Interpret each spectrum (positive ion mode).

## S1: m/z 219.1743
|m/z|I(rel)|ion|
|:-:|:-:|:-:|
|219.1745|100|C15H23O+ (precursor)|
|204.1463|3||
|203.1431|17|C14H19O+ loss of CH4|
|201.1277|1||
|195.0492|1||
|191.1427|1|C13H19O+ loss of C2H4|
|187.0513|1||
|186.0437|2||
|183.0731|2||
|178.0455|1||
|175.1490|1|C13H19+ loss of C2H4O|
|174.0671|1||
|133.1007|1||
|133.0652|1|C9H9O+ loss of C6H14|
|121.1013|1||
|119.0858|1|C9H11+|
|107.0492|2|C7H7O+|
|56.9652|1||
Interpretation: Tentative composition C15H23O+. (p = 0.74). It comes off at 3.1 min.
Structure candidates for C15H22O [M+H]+, most likely first: 3,5-Di-tert-butylbenzaldehyde, CC(C)(C)c1cc(C=O)cc(C(C)(C)C)c1 (0.38); something else (0.62)

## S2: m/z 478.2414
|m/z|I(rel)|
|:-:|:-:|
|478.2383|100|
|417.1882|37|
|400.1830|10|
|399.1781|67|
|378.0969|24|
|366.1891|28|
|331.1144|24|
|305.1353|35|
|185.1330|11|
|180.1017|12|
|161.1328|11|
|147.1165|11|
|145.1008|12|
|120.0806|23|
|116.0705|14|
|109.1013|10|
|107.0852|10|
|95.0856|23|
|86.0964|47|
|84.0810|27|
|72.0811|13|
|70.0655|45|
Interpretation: Fragments with one fitting formula: 161.1328 C12H17+, 147.1165 C11H15+, 145.1008 C11H13+, 120.0806 C8H10N+, 116.0705 C5H10NO2+, 109.1013 C8H13+, 107.0852 C8H11+, 95.0856 C7H11+, 86.0964 C5H12N+, 84.0810 C5H10N+, 72.0811 C4H10N+, 70.0655 C4H8N+. Often a marker: 120.0806 (phenylalanine immonium), 86.0964 (leucine or isoleucine immonium), 84.0810 (lysine or pipecolate immonium); isomers are possible. It comes off at 3.1 min.

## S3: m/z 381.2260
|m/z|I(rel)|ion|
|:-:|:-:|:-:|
|381.2242|6|C21H33O6+ (precursor)|
|364.2196|18||
|363.2167|60|C21H31O5+ loss of H2O|
|346.2097|14||
|345.2065|51|C21H29O4+ loss of 2 H2O|
|235.1446|17||
|228.0477|11||
|194.1260|12||
|193.1223|83|C12H17O2+|
|177.1270|6|C12H17O+|
|176.1151|16||
|175.1119|100|C12H15O+|
|165.1276|5|C11H17O+|
|148.1202|5||
|147.1169|44|C11H15+|
|147.0441|31|C9H7O2+|
|119.0855|10|C9H11+|
|107.0856|5|C8H11+|
|105.0700|18|C8H9+|
|95.0855|7|C7H11+|
|91.0541|7|C7H7+|
|81.0701|8|C6H9+|
Interpretation: Ion C21H33O6+, likely [M+H]+ of C21H32O6; structure open. (p = 0.74). It comes off at 3.1 min.

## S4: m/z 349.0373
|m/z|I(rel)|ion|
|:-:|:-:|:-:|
|349.0370|28|C12H14KN4O4S+ (precursor)|
|331.1901|35||
|295.2266|45||
|285.1862|26||
|278.2187|24||
|277.2156|99||
|259.2057|29||
|149.1326|31||
|139.1116|28||
|135.1167|72||
|133.1010|24||
|121.1013|100||
|109.1013|49|C8H13+|
|107.0855|50|C8H11+|
|95.0856|79|C7H11+|
|93.0700|51|C7H9+|
|85.0648|21|C5H9O+|
|81.0701|73|C6H9+|
|79.0545|24|C6H7+|
|71.0494|29|C4H7O+|
|69.0702|27|C5H9+|
|67.0546|47|C5H7+|
Interpretation: Tentatively Sulfadimethoxine, COc1cc(NS(=O)(=O)c2ccc(N)cc2)nc(OC)n1 (C12H14N4O4S, [M+K]+). Class: Benzene and substituted derivatives. This ion alone may not settle the call. (p = 0.67). It comes off at 3.1 min.

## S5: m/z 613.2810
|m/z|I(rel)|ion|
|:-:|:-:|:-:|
|516.2974|6|C26H46NO7S+ loss of H3NO3S|
|499.2928|5||
|498.2886|14||
|481.2802|10||
|480.2779|29|C22H42NO10+|
|463.2708|30||
|462.2673|100|C22H40NO9+|
|338.2560|13||
|337.2523|45||
|320.2449|6||
|319.2423|21||
|241.1964|5|C18H25+|
|227.1784|6|C17H23+|
|227.1435|13|C16H19O+|
|213.1641|8|C16H21+|
|209.1326|15||
|208.0640|13|C7H14NO4S+|
|199.1482|6|C15H19+|
|159.1173|5|C12H15+|
|126.0220|35|C2H8NO3S+|
Interpretation: Tentatively 3-Sulfocholyltaurine, CC(CCC(=O)NCCS(=O)(=O)O)C1CCC2C3C(O)CC4CC(OS(=O)(=O)O)CCC4(C)C3CC(O)C12C or a related isomer (C26H45NO10S2, [M+NH4]+). Class: Steroids and steroid derivatives. (p = 0.52). It comes off at 3.1 min.
Structure candidates for C26H45NO10S2 [M+NH4]+, most likely first: 3-Sulfocholyltaurine, CC(CCC(=O)NCCS(=O)(=O)O)C1CCC2C3C(O)CC4CC(OS(=O)(=O)O)CCC4(C)C3CC(O)C12C (0.28); CC(CCC(=O)NCCS(=O)(=O)O)C1CCC2C3C(OS(=O)(=O)O)CC4CC(O)CCC4(C)C3CC(O)C12C (0.14); CC(CCC(=O)NCCS(=O)(=O)O)C1CCC2C3C(O)CC4CC(O)CCC4(C)C3CC(OS(=O)(=O)O)C12C (in silico) (0.03); something else (0.55)

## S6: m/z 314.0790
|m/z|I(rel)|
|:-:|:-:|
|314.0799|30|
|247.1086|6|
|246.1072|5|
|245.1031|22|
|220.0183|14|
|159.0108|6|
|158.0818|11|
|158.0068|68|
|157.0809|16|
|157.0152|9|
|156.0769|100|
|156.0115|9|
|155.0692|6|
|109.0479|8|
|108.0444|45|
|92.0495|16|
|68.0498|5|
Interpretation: Fragments with one fitting formula: 158.0818 C7H12NO3+, 92.0495 C6H6N+, 68.0498 C4H6N+. It comes off at 3.1 min.

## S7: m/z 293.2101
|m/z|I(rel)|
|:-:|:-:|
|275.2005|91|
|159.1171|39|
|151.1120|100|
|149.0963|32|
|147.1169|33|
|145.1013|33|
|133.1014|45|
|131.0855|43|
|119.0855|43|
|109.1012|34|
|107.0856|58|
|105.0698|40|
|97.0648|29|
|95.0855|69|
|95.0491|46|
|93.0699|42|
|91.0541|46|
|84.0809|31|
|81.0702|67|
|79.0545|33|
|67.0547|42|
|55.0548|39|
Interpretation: Neutral losses: H2O to 275.2005. Fragments with one fitting formula: 159.1171 C12H15+, 151.1120 C10H15O+, 149.0963 C10H13O+, 147.1169 C11H15+, 145.1013 C11H13+, 131.0855 C10H11+, 119.0855 C9H11+, 109.1012 C8H13+, 107.0856 C8H11+, 105.0698 C8H9+, 95.0855 C7H11+, 93.0699 C7H9+, 91.0541 C7H7+, 84.0809 C5H10N+, 81.0702 C6H9+, 79.0545 C6H7+, 67.0547 C5H7+, 55.0548 C4H7+. Often a marker: 91.0541 (benzyl or tropylium), 84.0809 (lysine or pipecolate immonium); isomers are possible. It comes off at 3.2 min.

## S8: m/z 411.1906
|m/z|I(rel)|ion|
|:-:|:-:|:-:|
|277.2163|7||
|265.1545|21|C14H21N2O3+|
|235.1442|25|C13H19N2O2+|
|218.1177|6|C13H16NO2+|
|189.1121|6|C9H17O4+|
|178.0581|10||
|177.0547|100|C10H9O3+ feruloyl acylium|
|147.0441|35|C9H7O2+ coumaroyl acylium|
|145.0285|22|C9H5O2+|
|89.1074|4|C4H13N2+|
Interpretation: Likely COc1cc(C=CC(=O)NCCCCNC(=O)C=Cc2ccc(O)cc2)ccc1O (C23H26N2O5, [M+H]+). Class: Cinnamic acids and derivatives. (p = 0.72). It comes off at 3.2 min.
Structure candidates for C23H26N2O5 [M+H]+, most likely first: COc1cc(C=CC(=O)NCCCCNC(=O)C=Cc2ccc(O)cc2)ccc1O (0.72); Coumaroyl feruloylputrescine, COc1cc(C=CC(=O)N(CCCCN)C(=O)C=Cc2ccc(O)cc2)ccc1O (0.04); something else (0.24)

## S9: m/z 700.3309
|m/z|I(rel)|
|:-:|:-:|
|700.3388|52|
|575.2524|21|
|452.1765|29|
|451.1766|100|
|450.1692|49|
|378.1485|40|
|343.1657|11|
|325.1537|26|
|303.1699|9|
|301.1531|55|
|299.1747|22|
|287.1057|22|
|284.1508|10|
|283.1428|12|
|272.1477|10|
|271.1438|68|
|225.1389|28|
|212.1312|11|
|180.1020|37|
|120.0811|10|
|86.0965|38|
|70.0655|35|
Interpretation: Fragments with one fitting formula: 120.0811 C8H10N+, 86.0965 C5H12N+, 70.0655 C4H8N+. Often a marker: 86.0965 (leucine or isoleucine immonium), 70.0655 (proline immonium); isomers are possible. It comes off at 3.2 min.

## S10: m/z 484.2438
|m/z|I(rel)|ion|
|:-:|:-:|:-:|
|484.2408|10|C26H34N3O6+ (precursor)|
|360.1632|23||
|359.1602|100|C19H23N2O5+|
|145.1014|5|C11H13+|
|140.0679|15||
|130.0862|4|C6H12NO2+|
|119.0859|5|C9H11+|
|110.0714|5|C5H8N3+|
|93.0697|5|C7H9+|
|86.0966|9|C5H12N+|
|84.0809|11|C5H10N+|
|70.0655|8|C4H8N+|
Interpretation: Tentative composition C26H34N3O6+. (p = 0.66). It comes off at 3.2 min.

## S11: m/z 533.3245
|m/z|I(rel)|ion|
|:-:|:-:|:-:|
|481.2826|24||
|480.2777|64|C26H42NO5S+ loss of 2 H2O + NH3|
|463.2708|13||
|462.2672|40|C26H40NO4S+ loss of H9NO3|
|355.2637|19|C24H35O2+|
|337.2528|34||
|319.2413|19||
|213.1648|7|C16H21+|
|199.1483|5|C15H19+|
|180.1019|5|C10H14NO2+|
|161.1326|13|C12H17+|
|159.1169|12|C12H15+|
|145.1013|8|C11H13+|
|142.0262|9||
|126.0220|100|C2H8NO3S+|
|121.1011|7||
|120.0808|9|C8H10N+|
|110.0713|7||
|93.0699|7|C7H9+|
|86.0966|12|C5H12N+|
|84.0809|9|C5H10N+|
|70.0656|11|C4H8N+|
Interpretation: Tentatively taurohyocholic acid, CC(CCC(=O)NCCS(=O)(=O)O)C1CCC2C3C(O)C(O)C4CC(O)CCC4(C)C3CCC12C or a related isomer (C26H45NO7S, [M+NH4]+). (p = 0.66). It comes off at 3.2 min.
Structure candidates for C26H45NO7S [M+NH4]+, most likely first: taurohyocholic acid, CC(CCC(=O)NCCS(=O)(=O)O)C1CCC2C3C(O)C(O)C4CC(O)CCC4(C)C3CCC12C (0.19); CC(CCC(=O)NCCS(=O)(=O)O)C1CCC2C3(O)CCC4CC(O)CCC4(C)C3CC(O)C12C (0.09); something else (0.72)

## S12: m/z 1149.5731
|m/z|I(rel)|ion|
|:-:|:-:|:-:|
|464.1862|5||
|463.1835|19|C20H31O12+|
|439.3583|6|C30H47O2+|
|421.3474|16|C30H45O+|
|205.0707|100|C8H13O6+|
|203.1800|5|C15H23+|
|201.1635|11|C15H21+|
|189.1633|6|C14H21+|
|187.0607|22|C8H11O5+|
|169.0500|5|C8H9O4+|
|163.0607|5|C6H11O5+|
|149.1332|13|C11H17+|
|145.0494|45|C6H9O4+|
|141.0182|28|C6H5O4+|
|127.0390|72|C6H7O3+|
|109.1014|12|C8H13+|
|109.0285|66|C6H5O2+|
|99.0438|6|C5H7O2+|
|97.0285|37|C5H5O2+|
|95.0857|6|C7H11+|
|85.0285|51|C4H5O2+|
|69.0339|11|C4H5O+|
Interpretation: Tentatively CC(=O)OC1CC(C)(C)CC2C3=CCC4C5(C)CCC(OC6OC(C(=O)O)C(O)C(OC7OCC(O)C(O)C7OC7OC(CO)C(O)C(O)C7O)C6OC6OC(CO)C(O)C(O)C6O)C(C)(C)C5CCC4(C)C3(C)CC(O)C12CO or a related isomer (C55H88O25, [M+H]+). (p = 0.51). It comes off at 3.2 min.

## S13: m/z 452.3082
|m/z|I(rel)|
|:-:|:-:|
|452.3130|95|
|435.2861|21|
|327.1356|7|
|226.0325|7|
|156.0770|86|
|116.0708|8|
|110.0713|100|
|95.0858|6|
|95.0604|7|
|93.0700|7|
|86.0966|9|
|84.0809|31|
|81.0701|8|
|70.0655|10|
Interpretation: Fragments with one fitting formula: 116.0708 C5H10NO2+, 95.0858 C7H11+, 95.0604 C5H7N2+, 93.0700 C7H9+, 86.0966 C5H12N+, 84.0809 C5H10N+, 81.0701 C6H9+, 70.0655 C4H8N+. Often a marker: 84.0809 (lysine or pipecolate immonium); isomers are possible. It comes off at 3.2 min.

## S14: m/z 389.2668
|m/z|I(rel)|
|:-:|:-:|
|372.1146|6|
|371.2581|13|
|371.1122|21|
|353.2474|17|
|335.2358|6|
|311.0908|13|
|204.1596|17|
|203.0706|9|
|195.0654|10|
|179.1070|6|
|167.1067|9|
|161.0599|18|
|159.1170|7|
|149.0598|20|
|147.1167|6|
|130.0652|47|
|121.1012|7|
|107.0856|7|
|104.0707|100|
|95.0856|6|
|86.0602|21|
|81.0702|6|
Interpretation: Ion C24H37O4+, likely [M+H]+ of C24H36O4; structure open. Some main peaks are unassigned, so the spectrum may be mixed. It comes off at 3.2 min.

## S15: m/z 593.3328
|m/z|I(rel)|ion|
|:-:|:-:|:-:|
|593.3334|19|C33H45N4O6+ (precursor)|
|469.2555|8||
|468.2492|11|C26H34N3O5+|
|345.1763|20||
|344.1727|100|C19H24N2O4+•|
|343.1654|41|C19H23N2O4+|
|285.1591|6|C17H21N2O2+|
Interpretation: Ion C33H45N4O6+, likely [M+H]+ of C33H44N4O6; structure open. Class: Tetrapyrroles and derivatives. (p = 0.74). It comes off at 3.2 min.
Structure candidates for C33H44N4O6 [M+H]+, most likely first: CCC1=C(C)C(Cc2[nH]c(C=C3N=C(CC4NC(=O)C(C)C4CC)C(C)=C3CCC(=O)O)c(CCC(=O)O)c2C)NC1=O (in silico) (0.16); something else (0.84)

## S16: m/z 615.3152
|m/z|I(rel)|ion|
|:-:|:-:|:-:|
|615.3151|68|C33H44N4NaO6+ (precursor)|
|492.2450|13|C26H35N3NaO5+|
|491.2367|21|C26H34N3NaO5+•|
|490.2314|26||
|367.1594|14||
|366.1536|40||
|365.1473|26||
|327.1676|8||
|325.1523|26||
|322.1631|10||
|321.1573|10||
|315.1676|16||
|313.1515|28||
|307.1409|7||
|281.1623|10||
|279.1466|7||
|203.0872|10||
|202.0838|100|C10H13NNaO2+|
|190.0838|33|C9H13NNaO2+|
|189.0761|11||
|148.0733|31|C7H11NNaO+|
|146.0576|13|C7H9NNaO+|
Interpretation: Tentatively Urobilinogen, CCC1=C(C)C(Cc2[nH]c(Cc3[nH]c(CC4NC(=O)C(C)=C4CC)c(C)c3CCC(=O)O)c(CCC(=O)O)c2C)NC1=O (C33H44N4O6, [M+Na]+). Class: Tetrapyrroles and derivatives. (p = 0.64). It comes off at 3.2 min.
Structure candidates for C33H44N4O6 [M+Na]+, most likely first: Urobilinogen, CCC1=C(C)C(Cc2[nH]c(Cc3[nH]c(CC4NC(=O)C(C)=C4CC)c(C)c3CCC(=O)O)c(CCC(=O)O)c2C)NC1=O (0.64); CCC1=C(C)C(Cc2[nH]c(Cc3[nH]c(CC4NC(=O)C(CC)=C4C)c(C)c3CCC(=O)O)c(CCC(=O)O)c2C)NC1=O (0.04); something else (0.32)

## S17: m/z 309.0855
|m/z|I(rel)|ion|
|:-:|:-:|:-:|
|309.0863|100|C17H13N2O4+ (precursor)|
|282.0950|10||
|281.0916|46|C16H13N2O3+ loss of CO|
|264.0845|20||
|263.0812|97|C16H11N2O2+ loss of CH2O2|
|206.0838|4||
Interpretation: Likely Flazin, O=C(O)c1cc2c([nH]c3ccccc32)c(-c2ccc(CO)o2)n1 (C17H12N2O4, [M+H]+). (p = 0.75). It comes off at 3.2 min.
Structure candidates for C17H12N2O4 [M+H]+, most likely first: Flazin, O=C(O)c1cc2c([nH]c3ccccc32)c(-c2ccc(CO)o2)n1 (0.75); something else (0.25)

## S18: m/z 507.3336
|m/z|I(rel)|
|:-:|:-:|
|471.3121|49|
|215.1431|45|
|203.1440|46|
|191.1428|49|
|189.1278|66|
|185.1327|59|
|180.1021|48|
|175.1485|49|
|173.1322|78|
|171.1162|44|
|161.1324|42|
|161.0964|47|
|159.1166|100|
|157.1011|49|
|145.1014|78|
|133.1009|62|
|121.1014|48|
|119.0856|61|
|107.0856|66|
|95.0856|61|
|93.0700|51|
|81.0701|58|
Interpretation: Neutral losses: 2 H2O to 471.3121. Fragments with one fitting formula: 173.1322 C13H17+, 171.1162 C13H15+, 161.1324 C12H17+, 159.1166 C12H15+, 157.1011 C12H13+, 145.1014 C11H13+, 119.0856 C9H11+, 107.0856 C8H11+, 95.0856 C7H11+, 93.0700 C7H9+, 81.0701 C6H9+. It comes off at 3.3 min.

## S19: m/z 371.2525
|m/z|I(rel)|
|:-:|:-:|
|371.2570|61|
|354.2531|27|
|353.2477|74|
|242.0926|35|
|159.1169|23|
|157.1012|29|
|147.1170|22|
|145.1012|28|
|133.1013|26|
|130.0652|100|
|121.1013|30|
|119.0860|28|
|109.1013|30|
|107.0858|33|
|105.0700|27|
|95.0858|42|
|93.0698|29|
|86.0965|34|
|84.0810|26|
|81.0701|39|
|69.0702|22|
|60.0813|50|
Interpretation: Fragments with one fitting formula: 159.1169 C12H15+, 157.1012 C12H13+, 147.1170 C11H15+, 145.1012 C11H13+, 130.0652 C9H8N+, 119.0860 C9H11+, 109.1013 C8H13+, 107.0858 C8H11+, 105.0700 C8H9+, 95.0858 C7H11+, 93.0698 C7H9+, 86.0965 C5H12N+, 84.0810 C5H10N+, 81.0701 C6H9+, 69.0702 C5H9+, 60.0813 C3H10N+. Often a marker: 130.0652 (indole methylene), 86.0965 (leucine or isoleucine immonium), 84.0810 (lysine or pipecolate immonium); isomers are possible. It comes off at 3.3 min.

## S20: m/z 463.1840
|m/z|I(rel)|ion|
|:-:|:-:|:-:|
|463.1839|100|C24H28N2NaO6+ (precursor)|
|446.2812|6||
|297.1229|12|C17H17N2O3+|
|235.1695|5|C15H23O2+|
|217.1584|6|C15H21O+|
|173.1324|5|C13H17+|
|159.1169|7|C12H15+|
|152.0571|14|C7H8N2O2+•|
|145.1010|5|C11H13+|
|136.0621|14||
|133.1013|7||
|121.1015|6||
|119.0856|6|C9H11+|
|116.0705|6|C5H10NO2+|
|109.1014|6|C8H13+|
|107.0855|8|C8H11+|
|95.0855|7|C7H11+|
|93.0700|6|C7H9+|
|86.0966|6|C5H12N+|
|84.0809|7|C5H10N+|
|81.0701|8|C6H9+|
|70.0656|7|C4H8N+|
Interpretation: Tentatively Diferuloyl putrescine, COc1cc(C=CC(=O)NCCCCNC(=O)C=Cc2ccc(O)c(OC)c2)ccc1O or a related isomer (C24H28N2O6, [M+Na]+). This scan alone may not settle the call. (p = 0.63). It comes off at 3.3 min.
Structure candidates for C24H28N2O6 [M+Na]+, most likely first: Diferuloyl putrescine, COc1cc(C=CC(=O)NCCCCNC(=O)C=Cc2ccc(O)c(OC)c2)ccc1O (0.41); COc1ccc(C=CC(=O)NCCCCNC(=O)C=Cc2ccc(OC)c(O)c2)cc1O (0.03); something else (0.56)

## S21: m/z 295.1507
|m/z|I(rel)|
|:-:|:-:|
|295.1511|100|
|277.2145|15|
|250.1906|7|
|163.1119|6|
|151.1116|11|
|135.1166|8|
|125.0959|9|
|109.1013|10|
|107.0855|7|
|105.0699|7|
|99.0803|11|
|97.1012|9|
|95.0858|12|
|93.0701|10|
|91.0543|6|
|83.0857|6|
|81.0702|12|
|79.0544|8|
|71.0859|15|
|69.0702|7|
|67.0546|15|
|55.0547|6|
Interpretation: Fragments with one fitting formula: 135.1166 C10H15+, 109.1013 C8H13+, 107.0855 C8H11+, 105.0699 C8H9+, 97.1012 C7H13+, 95.0858 C7H11+, 93.0701 C7H9+, 91.0543 C7H7+, 83.0857 C6H11+, 81.0702 C6H9+, 79.0544 C6H7+, 71.0859 C5H11+, 69.0702 C5H9+, 67.0546 C5H7+, 55.0547 C4H7+. Often a marker: 91.0543 (benzyl or tropylium); isomers are possible. It comes off at 3.3 min.

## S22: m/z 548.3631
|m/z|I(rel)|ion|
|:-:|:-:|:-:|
|548.3627|100|C24H54NO12+ (precursor)|
|468.3088|11||
|428.3043|4||
|236.1501|28|C10H22NO5+|
|180.1022|5|C10H14NO2+|
|159.1165|5|C12H15+|
|156.0772|6||
|153.0551|4|C8H9O3+|
|145.1011|5|C11H13+|
|140.0683|4||
|131.0850|4|C10H11+|
|120.0808|5||
|119.0850|5|C9H11+|
|110.0713|12||
|109.1012|5|C8H13+|
|109.0650|4|C7H9O+|
|107.0856|4|C8H11+|
|86.0964|12||
|84.0810|4||
|81.0701|6|C6H9+|
|74.0602|14||
|70.0654|13||
Interpretation: Tentative composition C24H54NO12+. This spectrum alone may not be enough to confirm it. (p = 0.58). It comes off at 3.3 min.

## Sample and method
Organism or sample type: Mus musculus
Mass spectrometer: Q Exactive
Study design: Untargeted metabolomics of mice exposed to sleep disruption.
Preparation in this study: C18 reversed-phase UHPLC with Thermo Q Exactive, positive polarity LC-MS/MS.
Strain: C57BL/6N
Method: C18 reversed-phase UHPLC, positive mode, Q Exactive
Treatment: sleep disruption (group not specified)
Dataset: ONR MouseStudy
